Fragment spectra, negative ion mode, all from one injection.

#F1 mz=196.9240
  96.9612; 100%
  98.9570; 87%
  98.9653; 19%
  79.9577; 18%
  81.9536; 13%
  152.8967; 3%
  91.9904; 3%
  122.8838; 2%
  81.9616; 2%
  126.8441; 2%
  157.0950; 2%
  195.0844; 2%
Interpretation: Reads as inorganic or metal-containing ion. (p = 0.80). Retention 15.0 min. Energy setting: 53.

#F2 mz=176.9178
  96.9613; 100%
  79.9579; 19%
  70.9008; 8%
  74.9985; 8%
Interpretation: Reads as inorganic or metal-containing ion. (p = 0.65). Retention 15.1 min. Energy setting: 53.

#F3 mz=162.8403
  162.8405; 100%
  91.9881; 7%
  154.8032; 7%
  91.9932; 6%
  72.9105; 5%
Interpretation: Reads as inorganic or metal-containing ion. (p = 0.65). Retention 10.0 min. Energy setting: 53.

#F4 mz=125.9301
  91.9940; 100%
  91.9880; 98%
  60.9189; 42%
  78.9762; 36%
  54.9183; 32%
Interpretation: Reads as inorganic or metal-containing ion. (p = 0.65). Retention 5.3 min. Energy setting: 53.

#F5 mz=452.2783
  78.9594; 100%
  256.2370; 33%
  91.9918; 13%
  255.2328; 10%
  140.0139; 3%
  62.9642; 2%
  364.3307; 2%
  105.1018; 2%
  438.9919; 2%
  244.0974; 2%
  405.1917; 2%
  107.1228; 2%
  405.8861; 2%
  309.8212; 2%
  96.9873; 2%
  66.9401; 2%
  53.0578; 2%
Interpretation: Probably PE O-16:0, C21H44NO7P, as [M-H]-. This scan alone may not settle the call. (p = 0.75). Retention 7.9 min. Energy setting: 53.
Assigned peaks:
  78.9594: O3P-
  255.2328: C16H31O2- (loss of C5H12NO5P)

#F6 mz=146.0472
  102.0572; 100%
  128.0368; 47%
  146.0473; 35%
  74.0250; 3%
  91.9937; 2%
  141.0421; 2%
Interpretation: Mass differences fit H2O to 128.0368, CO2 to 102.0572. Retention 11.5 min. Energy setting: 53.

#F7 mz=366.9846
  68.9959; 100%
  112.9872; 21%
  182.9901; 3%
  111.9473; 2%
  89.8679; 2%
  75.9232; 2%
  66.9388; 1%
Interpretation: Candidate ion formulas, none certain: C13H7ClF3O7- (score 0.15, explains 54%). Retention 1.3 min. Energy setting: 53.

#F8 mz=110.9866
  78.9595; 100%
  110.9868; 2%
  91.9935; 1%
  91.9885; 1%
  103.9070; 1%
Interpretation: Reads as inorganic or metal-containing ion. (p = 0.65). Retention 11.3 min. Energy setting: 53.

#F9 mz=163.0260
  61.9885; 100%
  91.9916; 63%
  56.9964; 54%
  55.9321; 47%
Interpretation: Best ion formula, uncertain: C6H3N4O2-. The spectrum may be mixed. Retention 15.5 min. Energy setting: 53.

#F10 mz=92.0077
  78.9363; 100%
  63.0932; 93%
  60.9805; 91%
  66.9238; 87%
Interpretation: Reads as inorganic or metal-containing ion. (p = 0.65). Retention 8.0 min. Energy setting: 53.

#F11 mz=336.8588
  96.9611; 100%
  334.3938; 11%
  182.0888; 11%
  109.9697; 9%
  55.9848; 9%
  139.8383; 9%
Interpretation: Reads as inorganic or metal-containing ion. (p = 0.65). Retention 15.1 min. Energy setting: 53.

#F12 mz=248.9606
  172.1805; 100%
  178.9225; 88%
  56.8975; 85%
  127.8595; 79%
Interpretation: Reads as inorganic or metal-containing ion. (p = 0.65). Retention 12.0 min. Energy setting: 53.

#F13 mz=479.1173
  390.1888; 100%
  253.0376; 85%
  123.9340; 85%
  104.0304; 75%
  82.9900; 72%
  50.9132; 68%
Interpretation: Best ion formula, uncertain: C19H23N6O5S2-. Much of the strong signal is not assigned to this ion. Retention 14.8 min. Energy setting: 53.

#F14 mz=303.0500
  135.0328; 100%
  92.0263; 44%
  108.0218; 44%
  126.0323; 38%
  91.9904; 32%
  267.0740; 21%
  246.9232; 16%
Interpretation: Tentatively Inosine, O=c1nc[nH]c2c1ncn2C1OC(CO)C(O)C1O (C10H12N4O5, [M+Cl]-). (p = 0.52). Retention 7.4 min. Energy setting: 53.
Assigned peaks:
  91.9904: C2H3ClNO-
  92.0263: C4H2N3-
  108.0218: C3H7ClNO- (loss of C7H5N3O4)
  135.0328: C4H8ClN2O- (loss of C6H4N2O4)
  267.0740: C10H11N4O5- (loss of HCl)
Candidates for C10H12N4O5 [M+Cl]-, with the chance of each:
  Inosine, O=c1nc[nH]c2c1ncn2C1OC(CO)C(O)C1O (52%)
  not listed (48%)

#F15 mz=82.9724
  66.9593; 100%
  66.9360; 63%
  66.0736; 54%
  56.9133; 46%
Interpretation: Reads as inorganic or metal-containing ion. (p = 0.65). Retention 8.8 min. Energy setting: 53.

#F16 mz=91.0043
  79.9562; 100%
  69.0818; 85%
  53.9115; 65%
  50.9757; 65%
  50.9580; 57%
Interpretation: Reads as inorganic or metal-containing ion. (p = 0.65). Retention 14.9 min. Energy setting: 53.

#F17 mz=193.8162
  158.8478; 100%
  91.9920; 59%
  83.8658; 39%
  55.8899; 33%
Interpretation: Reads as inorganic or metal-containing ion. (p = 0.65). Retention 9.6 min. Energy setting: 53.

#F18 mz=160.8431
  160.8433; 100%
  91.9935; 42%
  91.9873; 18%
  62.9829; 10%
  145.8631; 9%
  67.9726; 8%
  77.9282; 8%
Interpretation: Reads as inorganic or metal-containing ion. (p = 0.65). Retention 8.8 min. Energy setting: 53.

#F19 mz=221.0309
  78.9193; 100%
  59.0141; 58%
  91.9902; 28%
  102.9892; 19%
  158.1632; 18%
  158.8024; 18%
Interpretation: Composition C7H9O8-; not identified further. This scan alone may not settle the call. Much of the strong signal is not assigned to this ion. Retention 7.2 min. Energy setting: 53.

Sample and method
MS platform: Thermo Q Exactive Orbitrap
Run type: pooled QC
Run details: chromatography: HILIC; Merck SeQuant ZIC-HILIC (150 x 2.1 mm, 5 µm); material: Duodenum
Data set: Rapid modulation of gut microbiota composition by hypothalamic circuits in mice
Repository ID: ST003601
